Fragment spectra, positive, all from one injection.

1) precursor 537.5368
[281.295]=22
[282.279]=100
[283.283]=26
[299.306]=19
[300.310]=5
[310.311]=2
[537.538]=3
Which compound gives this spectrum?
[M+H]+ of C34H68N2O2; a weak lead is N-[2-(hexadecanoylamino)ethyl]hexadecanamide, CCCCCCCCCCCCCCCC(=O)NCCNC(=O)CCCCCCCCCCCCCCC or something close to it. Likely class: Fatty Acyls. Confidence 0.68. RT = 478 s.
Ranked candidates for C34H68N2O2 [M+H]+: N-[2-(hexadecanoylamino)ethyl]hexadecanamide, CCCCCCCCCCCCCCCC(=O)NCCNC(=O)CCCCCCCCCCCCCCC (0.68) | other (0.32)
Assigned peaks: 281.295: C18H37N2+ | 282.279: C18H36NO+ | 299.306: C18H39N2O+ | 537.538: C34H69N2O2+ precursor

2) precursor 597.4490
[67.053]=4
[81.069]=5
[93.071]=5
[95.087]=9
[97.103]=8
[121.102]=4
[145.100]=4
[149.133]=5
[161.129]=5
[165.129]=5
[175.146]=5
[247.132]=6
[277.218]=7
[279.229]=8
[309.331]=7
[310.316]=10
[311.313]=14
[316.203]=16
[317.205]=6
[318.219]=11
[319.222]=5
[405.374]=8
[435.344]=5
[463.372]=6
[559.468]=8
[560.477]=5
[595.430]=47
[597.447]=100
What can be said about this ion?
Tentative composition C33H61N2O7+. This scan alone may not settle the call. RT = 468 s

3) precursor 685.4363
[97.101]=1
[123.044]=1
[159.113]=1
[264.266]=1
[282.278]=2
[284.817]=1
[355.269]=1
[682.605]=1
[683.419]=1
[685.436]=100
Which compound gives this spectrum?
Ion formula C42H63NaO4P+; adduct and structure open. Another ion of the same compound would help confirm this. RT = 464 s

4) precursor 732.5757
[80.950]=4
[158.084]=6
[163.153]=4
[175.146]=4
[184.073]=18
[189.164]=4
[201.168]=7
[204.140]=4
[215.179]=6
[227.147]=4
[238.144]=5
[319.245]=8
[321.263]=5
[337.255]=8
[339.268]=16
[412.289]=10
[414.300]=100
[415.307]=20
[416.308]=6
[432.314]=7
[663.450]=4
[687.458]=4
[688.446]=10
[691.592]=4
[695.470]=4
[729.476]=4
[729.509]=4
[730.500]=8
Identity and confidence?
Ion C44H78NO7+, likely [M+H]+ of C44H77NO7; structure open. This scan alone may not settle the call. Confidence 0.80. RT = 478 s.
Ranked candidates for C44H77NO7 [M+H]+: CCCCCCC(O)CCCCCCCCCCC(=O)OC1CCC2(C)C(CCC3C2CC(O)C2(C)C(C(C)CCC(=O)NCC(=O)O)CCC32)C1 (in silico) (0.12) | other (0.88)
Assigned peaks: 184.073: C9H12O4+• | 189.164: C14H21+ | 215.179: C16H23+ | 238.144: C13H20NO3+ | 321.263: C17H37O5+ | 339.268: C24H35O+ | 414.300: C26H40NO3+ | 415.307: C23H43O6+

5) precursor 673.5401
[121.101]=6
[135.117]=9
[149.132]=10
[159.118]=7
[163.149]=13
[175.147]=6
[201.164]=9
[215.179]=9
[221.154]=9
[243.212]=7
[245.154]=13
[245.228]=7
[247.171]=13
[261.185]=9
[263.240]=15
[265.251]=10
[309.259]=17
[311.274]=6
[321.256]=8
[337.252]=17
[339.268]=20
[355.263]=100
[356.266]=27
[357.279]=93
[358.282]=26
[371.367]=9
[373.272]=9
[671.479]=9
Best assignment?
Tentative composition C42H73O6+. Confidence 0.55. RT = 497 s.
Ranked candidates for C42H72O6 [M+H]+: CCCCCCC(O)CC=CCCCCCCCC(=O)OC1CCC2(C)C(CCC3C2CC(O)C2(C)C(C(C)CCC(=O)O)CCC32)C1 (in silico) (0.07) | CCCCCCC(O)CC=CCCCCCCCC(=O)OC1CCC2(C)C(C1)CC(O)C1C2CCC2(C)C(C(C)CCC(=O)O)CCC12 (in silico) (0.04) | other (0.89)
Assigned peaks: 121.101: C9H13+ | 135.117: C10H15+ | 149.132: C11H17+ | 159.118: C12H15+ | 163.149: C12H19+ | 175.147: C13H19+ | 201.164: C15H21+ | 215.179: C16H23+ | 221.154: C14H21O2+ | 243.212: C18H27+ | 245.154: C16H21O2+ | 261.185: C17H25O2+ | 309.259: C23H33+ | 311.274: C23H35+ | 337.252: C24H33O+ | 339.268: C24H35O+ | 355.263: C24H35O2+ | 357.279: C24H37O2+ | 371.367: C27H47+

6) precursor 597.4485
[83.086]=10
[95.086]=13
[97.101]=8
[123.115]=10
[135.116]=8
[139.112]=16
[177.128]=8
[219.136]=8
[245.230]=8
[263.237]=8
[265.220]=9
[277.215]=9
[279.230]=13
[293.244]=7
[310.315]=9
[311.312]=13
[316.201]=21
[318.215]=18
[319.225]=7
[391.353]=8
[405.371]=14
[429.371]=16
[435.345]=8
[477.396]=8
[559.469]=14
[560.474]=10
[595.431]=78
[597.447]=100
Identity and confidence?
Tentative composition C36H62NaO5+. Another ion of the same compound would help confirm this. RT = 463 s

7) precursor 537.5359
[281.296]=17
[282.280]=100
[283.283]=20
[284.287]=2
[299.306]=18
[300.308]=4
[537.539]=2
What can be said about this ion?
[M+H]+ of C34H68N2O2; a weak lead is N-[2-(hexadecanoylamino)ethyl]hexadecanamide, CCCCCCCCCCCCCCCC(=O)NCCNC(=O)CCCCCCCCCCCCCCC or something close to it. Likely class: Fatty Acyls. Confidence 0.68. RT = 483 s.
Ranked candidates for C34H68N2O2 [M+H]+: N-[2-(hexadecanoylamino)ethyl]hexadecanamide, CCCCCCCCCCCCCCCC(=O)NCCNC(=O)CCCCCCCCCCCCCCC (0.68) | other (0.32)
Assigned peaks: 281.296: C18H37N2+ | 282.280: C18H36NO+ | 299.306: C18H39N2O+ | 537.539: C34H69N2O2+ precursor

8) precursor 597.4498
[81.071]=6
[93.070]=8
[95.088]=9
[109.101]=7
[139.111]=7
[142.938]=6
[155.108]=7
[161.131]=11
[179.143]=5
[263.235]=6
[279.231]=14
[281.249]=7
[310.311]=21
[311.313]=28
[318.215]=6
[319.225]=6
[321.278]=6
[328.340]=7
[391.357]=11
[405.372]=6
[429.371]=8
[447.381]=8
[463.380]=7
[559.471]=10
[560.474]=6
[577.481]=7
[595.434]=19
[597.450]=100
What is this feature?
Tentative composition C33H61N2O7+. This scan alone may not settle the call. RT = 476 s

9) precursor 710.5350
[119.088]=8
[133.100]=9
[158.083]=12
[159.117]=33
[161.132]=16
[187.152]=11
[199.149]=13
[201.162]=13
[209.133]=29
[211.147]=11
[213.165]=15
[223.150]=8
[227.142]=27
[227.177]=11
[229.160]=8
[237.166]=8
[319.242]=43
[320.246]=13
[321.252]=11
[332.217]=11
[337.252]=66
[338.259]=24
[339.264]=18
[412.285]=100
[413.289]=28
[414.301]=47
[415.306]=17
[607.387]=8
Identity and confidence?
Ion C44H72NO6+, likely [M+H]+ of C44H71NO6; structure open. Likely class: Steroids and steroid derivatives. This scan alone may not settle the call. Confidence 0.83. RT = 486 s.
Ranked candidates for C44H71NO6 [M+H]+: CCCCCC=CCC=CCCCCCCCC(=O)OC1CCC2(C)C(CCC3C2CC(=O)C2(C)C(C(C)CCC(=O)NCC(=O)O)CCC32)C1 (in silico) (0.17) | other (0.83)
Assigned peaks: 159.117: C12H15+ | 161.132: C12H17+ | 199.149: C15H19+ | 209.133: C16H17+ | 227.142: C16H19O+ | 319.242: C24H31+ | 337.252: C24H33O+ | 412.285: C26H38NO3+ | 414.301: C26H40NO3+

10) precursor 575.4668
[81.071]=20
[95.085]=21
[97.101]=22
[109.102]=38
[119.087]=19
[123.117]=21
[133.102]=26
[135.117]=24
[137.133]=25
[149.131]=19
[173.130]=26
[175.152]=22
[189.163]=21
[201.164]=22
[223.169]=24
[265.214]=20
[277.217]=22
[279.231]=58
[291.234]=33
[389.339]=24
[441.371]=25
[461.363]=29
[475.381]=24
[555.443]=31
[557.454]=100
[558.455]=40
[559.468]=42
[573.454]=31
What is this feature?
Tentative composition C36H63O5+. RT = 467 s

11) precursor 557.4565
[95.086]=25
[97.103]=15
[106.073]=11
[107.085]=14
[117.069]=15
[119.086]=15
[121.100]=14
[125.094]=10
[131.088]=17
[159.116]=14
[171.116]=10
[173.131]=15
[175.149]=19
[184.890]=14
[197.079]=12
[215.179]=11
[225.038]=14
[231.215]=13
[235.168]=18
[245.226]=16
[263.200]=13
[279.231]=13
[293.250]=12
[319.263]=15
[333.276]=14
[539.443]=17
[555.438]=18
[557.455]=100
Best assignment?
Ion formula C36H61O4+; adduct and structure open. RT = 479 s

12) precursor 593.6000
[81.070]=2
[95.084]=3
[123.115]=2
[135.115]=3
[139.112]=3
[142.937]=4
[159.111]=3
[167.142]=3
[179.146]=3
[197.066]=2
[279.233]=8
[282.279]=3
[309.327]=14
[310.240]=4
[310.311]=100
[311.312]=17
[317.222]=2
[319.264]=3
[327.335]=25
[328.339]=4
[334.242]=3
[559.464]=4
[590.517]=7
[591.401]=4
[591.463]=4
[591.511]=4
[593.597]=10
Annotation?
[M+H]+ of C38H76N2O2; a weak lead is CCCCCCCCCCCCCCCCCC(=O)NCCNC(=O)CCCCCCCCCCCCCCCCC or something close to it. This scan alone may not settle the call. Confidence 0.69. RT = 492 s.
Ranked candidates for C38H76N2O2 [M+H]+: CCCCCCCCCCCCCCCCCC(=O)NCCNC(=O)CCCCCCCCCCCCCCCCC (0.69) | N-(2-aminoethyl)-N-octadecanoyloctadecanamide, CCCCCCCCCCCCCCCCCC(=O)N(CCN)C(=O)CCCCCCCCCCCCCCCCC (0.04) | other (0.27)
Assigned peaks: 279.233: C18H31O2+ | 309.327: C20H41N2+ | 310.311: C20H40NO+ | 593.597: C38H77N2O2+ precursor

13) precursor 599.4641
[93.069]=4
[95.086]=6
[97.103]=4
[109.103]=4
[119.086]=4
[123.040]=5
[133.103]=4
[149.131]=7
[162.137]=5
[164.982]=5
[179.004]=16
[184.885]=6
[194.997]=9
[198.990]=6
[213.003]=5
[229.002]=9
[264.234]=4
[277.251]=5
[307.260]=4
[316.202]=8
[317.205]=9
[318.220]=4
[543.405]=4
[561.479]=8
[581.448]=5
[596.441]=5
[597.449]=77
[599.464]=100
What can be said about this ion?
Tentative composition C36H64NaO5+. Another ion of the same compound would help confirm this. RT = 489 s

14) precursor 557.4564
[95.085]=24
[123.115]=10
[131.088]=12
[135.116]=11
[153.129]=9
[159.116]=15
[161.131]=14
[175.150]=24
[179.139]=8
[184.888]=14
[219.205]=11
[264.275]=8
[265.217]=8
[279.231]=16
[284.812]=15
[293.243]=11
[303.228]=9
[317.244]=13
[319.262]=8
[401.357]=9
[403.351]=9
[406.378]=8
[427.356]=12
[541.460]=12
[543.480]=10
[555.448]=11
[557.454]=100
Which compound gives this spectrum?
Ion formula C36H61O4+; adduct and structure open. RT = 477 s

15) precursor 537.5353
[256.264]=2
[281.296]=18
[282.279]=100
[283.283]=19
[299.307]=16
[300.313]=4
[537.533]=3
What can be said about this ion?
[M+H]+ of C34H68N2O2; a weak lead is N-[2-(hexadecanoylamino)ethyl]hexadecanamide, CCCCCCCCCCCCCCCC(=O)NCCNC(=O)CCCCCCCCCCCCCCC or something close to it. Confidence 0.68. RT = 477 s.
Ranked candidates for C34H68N2O2 [M+H]+: N-[2-(hexadecanoylamino)ethyl]hexadecanamide, CCCCCCCCCCCCCCCC(=O)NCCNC(=O)CCCCCCCCCCCCCCC (0.68) | other (0.32)
Assigned peaks: 281.296: C18H37N2+ | 282.279: C18H36NO+ | 299.307: C18H39N2O+ | 537.533: C34H69N2O2+ precursor

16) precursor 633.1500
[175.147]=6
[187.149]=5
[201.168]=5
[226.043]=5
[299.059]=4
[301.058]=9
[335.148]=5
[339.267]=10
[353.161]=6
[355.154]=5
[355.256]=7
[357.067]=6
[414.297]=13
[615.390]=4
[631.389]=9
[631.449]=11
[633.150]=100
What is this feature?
Reads as siloxane background ion. This scan alone may not settle the call. Confidence 0.93. RT = 464 s

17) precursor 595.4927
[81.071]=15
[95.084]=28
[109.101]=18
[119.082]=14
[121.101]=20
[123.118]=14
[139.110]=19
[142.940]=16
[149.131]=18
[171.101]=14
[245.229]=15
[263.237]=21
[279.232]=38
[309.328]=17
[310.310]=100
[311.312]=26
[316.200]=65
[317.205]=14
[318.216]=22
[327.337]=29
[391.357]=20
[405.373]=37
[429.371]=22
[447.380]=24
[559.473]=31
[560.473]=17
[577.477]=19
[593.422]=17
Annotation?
Tentative composition C36H67O6+. This scan alone may not settle the call. RT = 464 s

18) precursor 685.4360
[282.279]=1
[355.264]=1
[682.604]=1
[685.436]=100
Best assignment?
Tentative composition C42H63NaO4P+. Another ion of the same compound would help confirm this. RT = 475 s

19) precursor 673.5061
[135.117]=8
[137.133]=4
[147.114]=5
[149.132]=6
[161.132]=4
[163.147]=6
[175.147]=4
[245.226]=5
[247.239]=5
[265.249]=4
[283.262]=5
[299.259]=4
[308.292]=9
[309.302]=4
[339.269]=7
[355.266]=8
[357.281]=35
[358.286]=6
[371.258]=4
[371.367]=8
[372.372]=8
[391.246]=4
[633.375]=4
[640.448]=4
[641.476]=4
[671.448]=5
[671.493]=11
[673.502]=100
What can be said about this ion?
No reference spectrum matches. Formula: undetermined. Fragments with one fitting formula: 161.132 C12H17+, 149.132 C11H17+, 137.133 C10H17+, 135.117 C10H15+. RT = 490 s
